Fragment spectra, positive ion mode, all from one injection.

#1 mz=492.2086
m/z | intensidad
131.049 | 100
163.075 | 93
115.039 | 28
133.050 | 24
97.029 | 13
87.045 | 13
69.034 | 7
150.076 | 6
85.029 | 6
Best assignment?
Peaks explained: 163.075 C10H11O2+, 133.050 C5H9O4+, 131.049 C9H7O+, 115.039 C5H7O3+, 97.029 C5H5O2+, 87.045 C4H7O2+. [M+NH4]+ of C21H30O12; a weak lead is COc1cc(C=CCO)ccc1OC1OC(COC2OCC(O)(CO)C2O)C(O)C(O)C1O or something close to it. Estimated probability 0.52. RT = 206 s.
Structure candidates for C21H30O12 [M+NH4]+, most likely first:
COc1cc(C=CCO)ccc1OC1OC(CO)C(O)C(OC2OCC(O)(CO)C2O)C1O, p=0.06
COc1cc(C=CCOC2OC(COC3OCC(O)(CO)C3O)C(O)C(O)C2O)ccc1O, p=0.04
COc1cc(C=CCO)ccc1OC1OC(COC2OCC(O)(CO)C2O)C(O)C(O)C1O, p=0.04
other, p=0.86

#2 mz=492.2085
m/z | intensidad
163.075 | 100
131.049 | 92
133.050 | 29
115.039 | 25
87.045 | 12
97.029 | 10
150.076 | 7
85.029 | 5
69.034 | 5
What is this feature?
Assigned ions: 163.075 C10H11O2+, 131.049 C9H7O+. [M+NH4]+ of C21H30O12; a weak lead is COc1cc(C=CCO)ccc1OC1OC(COC2OCC(O)(CO)C2O)C(O)C(O)C1O or something close to it. Estimated probability 0.52. RT = 206 s.
Structure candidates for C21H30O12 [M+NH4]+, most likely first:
COc1cc(C=CCO)ccc1OC1OC(CO)C(O)C(OC2OCC(O)(CO)C2O)C1O, p=0.06
COc1cc(C=CCOC2OC(COC3OCC(O)(CO)C3O)C(O)C(O)C2O)ccc1O, p=0.04
COc1cc(C=CCO)ccc1OC1OC(COC2OCC(O)(CO)C2O)C(O)C(O)C1O, p=0.04
other, p=0.86

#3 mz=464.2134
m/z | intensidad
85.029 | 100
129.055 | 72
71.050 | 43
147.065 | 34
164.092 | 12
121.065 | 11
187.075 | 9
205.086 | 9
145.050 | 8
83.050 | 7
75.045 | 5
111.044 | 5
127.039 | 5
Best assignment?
Fragment formulas: 129.055 C6H9O3+, 85.029 C4H5O2+. [M+NH4]+ of C20H30O11; a weak lead is CC1OC(OCC2OC(OCCc3ccc(O)cc3)C(O)C(O)C2O)C(O)C(O)C1O or something close to it. Class: Organooxygen compounds. Estimated probability 0.51. RT = 206 s.
Structure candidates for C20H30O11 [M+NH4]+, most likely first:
crosatoside B, CC1OC(OC2C(OCCc3ccc(O)cc3)OC(CO)C(O)C2O)C(O)C(O)C1O, p=0.08
CC1OC(OCC2OC(Oc3ccc(CCO)cc3)C(O)C(O)C2O)C(O)C(O)C1O, p=0.07
CC1OC(OCC2OC(OCCc3ccc(O)cc3)C(O)C(O)C2O)C(O)C(O)C1O, p=0.05
other, p=0.80

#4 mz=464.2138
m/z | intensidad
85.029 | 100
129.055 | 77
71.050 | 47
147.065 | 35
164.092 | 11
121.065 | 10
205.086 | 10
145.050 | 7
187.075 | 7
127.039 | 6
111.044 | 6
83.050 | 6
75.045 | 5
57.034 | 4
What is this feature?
Fragment formulas: 147.065 C6H11O4+, 129.055 C6H9O3+, 85.029 C4H5O2+, 71.050 C4H7O+. [M+NH4]+ of C20H30O11; a weak lead is CC1OC(OCC2OC(OCCc3ccc(O)cc3)C(O)C(O)C2O)C(O)C(O)C1O or something close to it. Class: Organooxygen compounds. Estimated probability 0.51. RT = 208 s.
Structure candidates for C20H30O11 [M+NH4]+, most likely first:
crosatoside B, CC1OC(OC2C(OCCc3ccc(O)cc3)OC(CO)C(O)C2O)C(O)C(O)C1O, p=0.08
CC1OC(OCC2OC(Oc3ccc(CCO)cc3)C(O)C(O)C2O)C(O)C(O)C1O, p=0.07
CC1OC(OCC2OC(OCCc3ccc(O)cc3)C(O)C(O)C2O)C(O)C(O)C1O, p=0.05
other, p=0.80

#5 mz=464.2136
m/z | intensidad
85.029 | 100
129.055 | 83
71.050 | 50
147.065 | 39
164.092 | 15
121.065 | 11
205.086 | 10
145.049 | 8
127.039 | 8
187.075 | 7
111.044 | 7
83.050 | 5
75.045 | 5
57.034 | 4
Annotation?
Fragments: 129.055 C6H9O3+, 85.029 C4H5O2+. [M+NH4]+ of C20H30O11; a weak lead is CC1OC(OCC2OC(OCCc3ccc(O)cc3)C(O)C(O)C2O)C(O)C(O)C1O or something close to it. Class: Organooxygen compounds. Estimated probability 0.51. RT = 209 s.
Structure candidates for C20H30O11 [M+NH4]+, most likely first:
crosatoside B, CC1OC(OC2C(OCCc3ccc(O)cc3)OC(CO)C(O)C2O)C(O)C(O)C1O, p=0.08
CC1OC(OCC2OC(Oc3ccc(CCO)cc3)C(O)C(O)C2O)C(O)C(O)C1O, p=0.07
CC1OC(OCC2OC(OCCc3ccc(O)cc3)C(O)C(O)C2O)C(O)C(O)C1O, p=0.05
other, p=0.80

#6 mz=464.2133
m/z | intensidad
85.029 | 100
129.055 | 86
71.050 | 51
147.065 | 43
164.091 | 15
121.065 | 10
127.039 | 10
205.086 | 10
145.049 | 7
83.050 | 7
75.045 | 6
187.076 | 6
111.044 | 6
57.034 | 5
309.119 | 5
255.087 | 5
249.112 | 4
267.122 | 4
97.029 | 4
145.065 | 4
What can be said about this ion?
Fragment formulas: 129.055 C6H9O3+, 85.029 C4H5O2+, 71.050 C4H7O+. [M+NH4]+ of C20H30O11; a weak lead is CC1OC(OCC2OC(OCCc3ccc(O)cc3)C(O)C(O)C2O)C(O)C(O)C1O or something close to it. Class: Organooxygen compounds. Estimated probability 0.51. RT = 210 s.
Structure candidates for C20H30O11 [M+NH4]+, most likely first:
crosatoside B, CC1OC(OC2C(OCCc3ccc(O)cc3)OC(CO)C(O)C2O)C(O)C(O)C1O, p=0.08
CC1OC(OCC2OC(Oc3ccc(CCO)cc3)C(O)C(O)C2O)C(O)C(O)C1O, p=0.07
CC1OC(OCC2OC(OCCc3ccc(O)cc3)C(O)C(O)C2O)C(O)C(O)C1O, p=0.05
other, p=0.80

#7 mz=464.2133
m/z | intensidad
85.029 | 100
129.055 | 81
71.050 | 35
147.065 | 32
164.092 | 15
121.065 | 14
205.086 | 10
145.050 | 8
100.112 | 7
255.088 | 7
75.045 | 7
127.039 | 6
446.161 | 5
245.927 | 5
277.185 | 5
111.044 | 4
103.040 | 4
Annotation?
Fragment formulas: 164.092 C6H14NO4+, 147.065 C6H11O4+, 129.055 C6H9O3+, 121.065 C8H9O+, 85.029 C4H5O2+, 71.050 C4H7O+. [M+NH4]+ of C20H30O11; a weak lead is CC1OC(OCC2OC(OCCc3ccc(O)cc3)C(O)C(O)C2O)C(O)C(O)C1O or something close to it. Estimated probability 0.51. RT = 211 s.
Structure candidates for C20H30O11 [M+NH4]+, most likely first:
crosatoside B, CC1OC(OC2C(OCCc3ccc(O)cc3)OC(CO)C(O)C2O)C(O)C(O)C1O, p=0.08
CC1OC(OCC2OC(Oc3ccc(CCO)cc3)C(O)C(O)C2O)C(O)C(O)C1O, p=0.07
CC1OC(OCC2OC(OCCc3ccc(O)cc3)C(O)C(O)C2O)C(O)C(O)C1O, p=0.05
other, p=0.80

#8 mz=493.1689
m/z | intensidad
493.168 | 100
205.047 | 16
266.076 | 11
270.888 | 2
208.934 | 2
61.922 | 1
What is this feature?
Best ion formula, uncertain: C22H30NaO11+. Estimated probability 0.62. RT = 212 s

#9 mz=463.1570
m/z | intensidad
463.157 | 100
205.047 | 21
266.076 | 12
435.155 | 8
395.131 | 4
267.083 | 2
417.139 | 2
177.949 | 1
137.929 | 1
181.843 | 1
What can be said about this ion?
Tentatively COc1cc(C(O)C(CO)Oc2c(OC)cc(C(O)C(O)CO)cc2OC)ccc1O (C21H28O10, [M+Na]+). This scan alone may not settle the call. Estimated probability 0.55. RT = 213 s.
Structure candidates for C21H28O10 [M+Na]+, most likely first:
COc1cc(C(O)C(CO)Oc2c(OC)cc(C(O)C(O)CO)cc2OC)ccc1O, p=0.55
other, p=0.45

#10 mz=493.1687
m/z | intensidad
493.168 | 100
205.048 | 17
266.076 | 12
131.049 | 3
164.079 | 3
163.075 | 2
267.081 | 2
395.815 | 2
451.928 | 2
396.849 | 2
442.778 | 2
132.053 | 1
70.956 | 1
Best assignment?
Likely formula C22H30O11 ([M+Na]+, ion C22H30NaO11+). This scan alone may not settle the call. Estimated probability 0.91. RT = 213 s.
Structure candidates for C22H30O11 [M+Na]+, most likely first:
COc1cc(C(O)C(CO)Oc2c(OC)cc(C(O)C(O)CO)cc2OC)cc(OC)c1O (in silico), p=0.16
other, p=0.84

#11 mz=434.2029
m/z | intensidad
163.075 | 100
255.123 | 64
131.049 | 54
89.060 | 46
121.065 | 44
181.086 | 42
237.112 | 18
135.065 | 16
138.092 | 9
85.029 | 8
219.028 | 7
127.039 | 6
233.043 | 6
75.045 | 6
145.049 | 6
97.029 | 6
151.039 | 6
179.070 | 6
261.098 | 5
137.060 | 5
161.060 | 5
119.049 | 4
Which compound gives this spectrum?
Assigned ions: 255.123 C13H19O5+, 163.075 C10H11O2+, 131.049 C9H7O+. [M+NH4]+ of C19H28O10; a weak lead is COc1cc(C=CCO)ccc1OC(CO)COC1OC(CO)C(O)C(O)C1O or something close to it. Estimated probability 0.52. RT = 214 s.
Structure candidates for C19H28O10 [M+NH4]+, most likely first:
COc1cc(C=CCO)ccc1OC(CO)COC1OC(CO)C(O)C(O)C1O, p=0.28
COc1cc(C=CCOC(CO)COC2OC(CO)C(O)C(O)C2O)ccc1O, p=0.13
other, p=0.59

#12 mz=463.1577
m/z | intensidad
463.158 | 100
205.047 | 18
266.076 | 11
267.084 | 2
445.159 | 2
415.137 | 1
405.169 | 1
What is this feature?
Fragments: 267.084 C11H16NaO6+, 205.047 C9H10NaO4+. Tentatively COc1cc(C(O)C(CO)Oc2c(OC)cc(C(O)C(O)CO)cc2OC)ccc1O (C21H28O10, [M+Na]+). Estimated probability 0.60. RT = 215 s.
Structure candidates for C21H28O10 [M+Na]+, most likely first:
COc1cc(C(O)C(CO)Oc2c(OC)cc(C(O)C(O)CO)cc2OC)ccc1O, p=0.60
other, p=0.40

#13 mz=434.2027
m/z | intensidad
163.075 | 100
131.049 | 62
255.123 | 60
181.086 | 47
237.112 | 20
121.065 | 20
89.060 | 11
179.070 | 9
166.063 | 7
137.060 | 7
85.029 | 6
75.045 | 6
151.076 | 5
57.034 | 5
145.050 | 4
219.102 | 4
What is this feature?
Main product ions: 255.123 C13H19O5+, 237.112 C13H17O4+, 181.086 C10H13O3+, 163.075 C10H11O2+, 131.049 C9H7O+, 121.065 C8H9O+. [M+NH4]+ of C19H28O10; a weak lead is COc1cc(C=CCO)ccc1OC(CO)COC1OC(CO)C(O)C(O)C1O or something close to it. Estimated probability 0.52. RT = 215 s.
Structure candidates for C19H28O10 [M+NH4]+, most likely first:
COc1cc(C=CCO)ccc1OC(CO)COC1OC(CO)C(O)C(O)C1O, p=0.28
COc1cc(C=CCOC(CO)COC2OC(CO)C(O)C(O)C2O)ccc1O, p=0.13
other, p=0.59

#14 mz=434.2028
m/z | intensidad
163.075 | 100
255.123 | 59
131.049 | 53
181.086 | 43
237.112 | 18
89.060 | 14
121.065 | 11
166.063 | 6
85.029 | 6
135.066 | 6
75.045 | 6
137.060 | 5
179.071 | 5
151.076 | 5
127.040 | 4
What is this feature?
Fragment formulas: 255.123 C13H19O5+, 163.075 C10H11O2+, 131.049 C9H7O+. [M+NH4]+ of C19H28O10; a weak lead is COc1cc(C=CCO)ccc1OC(CO)COC1OC(CO)C(O)C(O)C1O or something close to it. Estimated probability 0.52. RT = 216 s.
Structure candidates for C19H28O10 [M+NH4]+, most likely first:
COc1cc(C=CCO)ccc1OC(CO)COC1OC(CO)C(O)C(O)C1O, p=0.28
COc1cc(C=CCOC(CO)COC2OC(CO)C(O)C(O)C2O)ccc1O, p=0.13
other, p=0.59

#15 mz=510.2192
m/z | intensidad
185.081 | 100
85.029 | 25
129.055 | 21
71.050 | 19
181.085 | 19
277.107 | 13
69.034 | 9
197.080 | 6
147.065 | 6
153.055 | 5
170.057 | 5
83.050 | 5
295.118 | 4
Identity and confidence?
Main product ions: 277.107 C15H17O5+, 185.081 C9H13O4+, 181.085 C10H13O3+, 129.055 C6H9O3+, 85.029 C4H5O2+, 71.050 C4H7O+. [M+NH4]+ of C21H32O13; a weak lead is COc1cc(OC2OC(CO)C(O)C(O)C2OC2OC(C)C(O)C(O)C2O)cc(OC)c1OC or something close to it. Estimated probability 0.52. RT = 219 s

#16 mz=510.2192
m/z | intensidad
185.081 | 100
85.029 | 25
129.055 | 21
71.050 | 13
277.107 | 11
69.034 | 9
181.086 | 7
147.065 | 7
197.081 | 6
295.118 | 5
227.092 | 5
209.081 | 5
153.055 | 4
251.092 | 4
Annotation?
Fragments: 277.107 C15H17O5+, 185.081 C9H13O4+, 129.055 C6H9O3+, 85.029 C4H5O2+, 71.050 C4H7O+, 69.034 C4H5O+. [M+NH4]+ of C21H32O13; a weak lead is COc1cc(OC2OC(CO)C(O)C(O)C2OC2OC(C)C(O)C(O)C2O)cc(OC)c1OC or something close to it. Estimated probability 0.52. RT = 220 s

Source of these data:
Species named by the depositors: Viridiplantae
Mass spectrometer: Orbitrap Fusion
Run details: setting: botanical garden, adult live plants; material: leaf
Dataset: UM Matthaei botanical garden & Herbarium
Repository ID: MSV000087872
